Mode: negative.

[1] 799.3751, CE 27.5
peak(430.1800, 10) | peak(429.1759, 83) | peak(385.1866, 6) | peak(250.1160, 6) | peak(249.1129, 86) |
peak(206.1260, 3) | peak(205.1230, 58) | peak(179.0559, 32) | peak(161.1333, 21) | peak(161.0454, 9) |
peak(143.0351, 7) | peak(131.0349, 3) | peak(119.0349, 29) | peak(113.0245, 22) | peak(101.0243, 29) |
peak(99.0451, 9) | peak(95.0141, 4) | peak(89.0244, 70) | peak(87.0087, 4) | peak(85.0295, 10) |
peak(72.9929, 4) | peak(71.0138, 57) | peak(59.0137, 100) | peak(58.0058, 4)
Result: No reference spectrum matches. Formula: undetermined. Fragments with one fitting formula: 143.0351 C6H7O4-, 113.0245 C5H5O3-, 101.0243 C4H5O3-, 99.0451 C5H7O2-, 89.0244 C3H5O3-, 85.0295 C4H5O2-, 71.0138 C3H3O2-, 59.0137 C2H3O2-. Commonly read as 113.0245 (hexuronic acid or hexose fragment), 89.0244 (lactate), though other structures fit.

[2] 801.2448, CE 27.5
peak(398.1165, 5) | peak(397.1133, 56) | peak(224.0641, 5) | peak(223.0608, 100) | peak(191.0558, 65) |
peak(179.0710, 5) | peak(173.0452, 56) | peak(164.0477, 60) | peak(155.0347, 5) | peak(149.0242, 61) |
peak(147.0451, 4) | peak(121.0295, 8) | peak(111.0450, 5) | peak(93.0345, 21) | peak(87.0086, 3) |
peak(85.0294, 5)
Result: Best ion formula, uncertain: C35H45O21-.
Peaks:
  85.0294 C4H5O2-
  93.0345 C6H5O-
  111.0450 C6H7O2-
  121.0295 C7H5O2-
  149.0242 C8H5O3-
  155.0347 C7H7O4-
  164.0477 C9H8O3-•
  173.0452 C7H9O5-
  179.0710 C10H11O3-
  191.0558 C7H11O6-
  223.0608 C11H11O5-

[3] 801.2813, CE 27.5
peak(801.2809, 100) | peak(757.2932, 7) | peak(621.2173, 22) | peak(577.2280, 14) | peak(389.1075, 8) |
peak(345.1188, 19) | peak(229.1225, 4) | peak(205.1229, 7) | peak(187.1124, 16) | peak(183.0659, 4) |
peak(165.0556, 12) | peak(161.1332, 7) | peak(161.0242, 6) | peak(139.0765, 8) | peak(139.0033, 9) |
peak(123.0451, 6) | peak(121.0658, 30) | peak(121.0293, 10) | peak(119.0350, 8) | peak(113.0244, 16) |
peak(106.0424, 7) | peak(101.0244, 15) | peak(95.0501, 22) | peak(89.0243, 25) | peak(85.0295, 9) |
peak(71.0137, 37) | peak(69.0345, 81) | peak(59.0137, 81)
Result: Best ion formula, uncertain: C36H49O20-.
Peaks:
  59.0137 C2H3O2-
  69.0345 C4H5O-
  71.0137 C3H3O2-
  85.0295 C4H5O2-
  89.0243 C3H5O3-
  95.0501 C6H7O-
  101.0244 C4H5O3-
  113.0244 C5H5O3-
  119.0350 C4H7O4-
  121.0293 C7H5O2-
  121.0658 C8H9O-
  123.0451 C7H7O2-
  139.0765 C8H11O2-
  161.0242 C9H5O3-
  161.1332 C12H17-
  165.0556 C9H9O3-
  183.0659 C9H11O4-
  187.1124 C13H15O-
  345.1188 C15H21O9-
  757.2932 C35H49O18-
  801.2809 precursor

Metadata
Source given for the study: Osmanthus fragrans
Mass spectrometer: Q Exactive
Project: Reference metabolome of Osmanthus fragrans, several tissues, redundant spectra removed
